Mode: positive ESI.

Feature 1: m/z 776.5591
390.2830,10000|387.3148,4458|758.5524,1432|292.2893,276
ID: Ion formula probably C45H79NO7P+. It comes off at 20.7 min.

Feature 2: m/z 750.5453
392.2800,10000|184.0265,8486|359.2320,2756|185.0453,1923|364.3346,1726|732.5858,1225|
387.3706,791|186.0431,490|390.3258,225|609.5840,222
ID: Ion formula probably C43H77NO7P+. A better scan would help confirm this. It comes off at 21.2 min.

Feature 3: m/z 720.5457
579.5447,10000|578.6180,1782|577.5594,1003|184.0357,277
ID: Ion formula probably C39H77NO8P+. The selected precursor is its M+2 isotope peak. It comes off at 21.2 min.

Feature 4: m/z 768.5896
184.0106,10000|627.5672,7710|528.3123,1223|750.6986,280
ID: Ion formula probably C42H84NNaO7P+. A better scan would help confirm this. It comes off at 20.9 min.

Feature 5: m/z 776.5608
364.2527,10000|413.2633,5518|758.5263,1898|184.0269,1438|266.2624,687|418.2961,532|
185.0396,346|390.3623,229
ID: Ion formula probably C45H79NO7P+. It comes off at 21.2 min.
Fragment ions: 758.5263 C45H75O7P+• | 418.2961 C25H40NO4+

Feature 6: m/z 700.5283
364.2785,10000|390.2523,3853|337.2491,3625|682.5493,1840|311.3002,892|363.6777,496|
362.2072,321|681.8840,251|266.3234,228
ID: Composition C39H75NO7P+; not identified further. Likely class: Glycerophospholipids. A better scan would help confirm this. It comes off at 20.9 min.

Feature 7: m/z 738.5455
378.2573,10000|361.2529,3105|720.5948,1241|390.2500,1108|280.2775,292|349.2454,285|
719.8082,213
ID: Composition C42H77NO7P+; not identified further. Likely class: Glycerophospholipids. A better scan would help confirm this. It comes off at 21.1 min.

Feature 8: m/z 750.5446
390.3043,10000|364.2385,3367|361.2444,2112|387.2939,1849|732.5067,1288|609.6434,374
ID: Ion formula probably C43H77NO7P+. It comes off at 20.6 min.

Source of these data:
Organism: Homo sapiens
Mass spectrometer: LTQ Orbitrap Velos
Study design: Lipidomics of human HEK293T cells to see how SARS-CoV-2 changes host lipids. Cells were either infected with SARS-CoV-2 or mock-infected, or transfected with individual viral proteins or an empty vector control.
Time: 24 h
Material: cells
Treatment: SARS-CoV-2 infection (USA-WA1/2020)
Strain: HEK293T-ACE2
Dataset: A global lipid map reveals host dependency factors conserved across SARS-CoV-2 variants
